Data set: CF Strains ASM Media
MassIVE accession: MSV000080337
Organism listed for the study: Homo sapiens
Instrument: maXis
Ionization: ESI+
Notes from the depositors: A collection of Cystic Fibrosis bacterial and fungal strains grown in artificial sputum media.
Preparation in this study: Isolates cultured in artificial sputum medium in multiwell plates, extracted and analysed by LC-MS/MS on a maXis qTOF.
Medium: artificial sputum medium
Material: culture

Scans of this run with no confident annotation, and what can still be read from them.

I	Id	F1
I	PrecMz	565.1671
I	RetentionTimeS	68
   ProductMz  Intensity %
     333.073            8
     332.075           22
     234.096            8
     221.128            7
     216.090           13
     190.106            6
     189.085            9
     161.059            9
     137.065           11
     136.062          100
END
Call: Ion C20H26N10O8P+, likely [M+H]+ of C20H25N10O8P; structure open. Class: Purine nucleotides. Estimated probability 0.84.
Ranked candidates for C20H25N10O8P [M+H]+: dApdA, Nc1ncnc2c1ncn2C1CC(O)C(COP(=O)(O)OC2CC(n3cnc4c(N)ncnc43)OC2CO)O1 (0.20) | Nc1ncnc2c1ncn2C1CC(O)C(COP(=O)(O)OCC2OC(n3cnc4c(N)ncnc43)CC2O)O1 (0.12) | Nc1ncnc2c1ncn2C1CC(O)C(COP(=O)(O)OC2CC(CO)OC2n2cnc3c(N)ncnc32)O1 (0.08) | Cc1cn(C2CC(N=[N+]=[N-])C(COP(=O)(O)OCC3CCC(n4cnc5c(N)ncnc54)O3)O2)c(=O)[nH]c1=O (0.05) | none of these (0.55)
Peaks: m/z 136.062 C5H6N5+

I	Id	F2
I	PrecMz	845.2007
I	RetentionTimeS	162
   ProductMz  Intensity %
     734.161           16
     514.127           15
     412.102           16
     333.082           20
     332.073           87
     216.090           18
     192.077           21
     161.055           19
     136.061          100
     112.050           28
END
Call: Best ion formula, uncertain: C29H39N10O16P2+. Estimated probability 0.58.
Ranked candidates for C29H38N10O16P2 [M+H]+: CC1C(=O)NC(=O)N2C3CC(OP(=O)(O)OCC4OC(n5ccc(N)nc5=O)CC4O)C(O3)C(OP(=O)(O)OC3CC(n4cnc5c(N)ncnc54)OC3CO)C12 (0.30) | Cc1cn(C2CC(C(OP(=O)(O)O)C3OC(n4cnc5c(N)ncnc54)CC3O)C(COP(=O)(O)OC3CC(n4ccc(N)nc4=O)OC3CO)O2)c(=O)[nH]c1=O (0.07) | Cc1cn(C2CC(OP(=O)(O)OCC3OC(n4cnc5c(N)ncnc54)CC3O)C(COP(=O)(O)OC3CC(n4ccc(N)nc4=O)OC3CO)O2)c(=O)[nH]c1=O (0.06) | none of these (0.57)
Peaks: m/z 112.050 C4H6N3O+ | m/z 161.055 C5H9N2O4+

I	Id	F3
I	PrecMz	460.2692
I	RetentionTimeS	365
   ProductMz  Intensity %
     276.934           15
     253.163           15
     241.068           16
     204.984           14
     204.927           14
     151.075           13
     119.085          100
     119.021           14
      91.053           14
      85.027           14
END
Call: Best ion formula, uncertain: C26H38NO6+. Estimated probability 0.54.
Peaks: m/z 85.027 C4H5O2+ | m/z 119.085 C9H11+ | m/z 151.075 C9H11O2+ | m/z 253.163 C11H25O6+

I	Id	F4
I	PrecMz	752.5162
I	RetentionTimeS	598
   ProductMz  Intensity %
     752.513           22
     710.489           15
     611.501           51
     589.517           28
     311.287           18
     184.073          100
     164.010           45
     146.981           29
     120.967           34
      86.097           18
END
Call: Best ion formula, uncertain: C40H76NNaO8P+. Another ion of the same compound would help confirm this. Estimated probability 0.74.
Peaks: m/z 86.097 C5H12N+ | m/z 146.981 C2H5NaO4P+ | m/z 611.501 C38H68NaO4+ (C2H8NO4P lost) | m/z 752.513 C40H76NNaO8P+ (precursor)
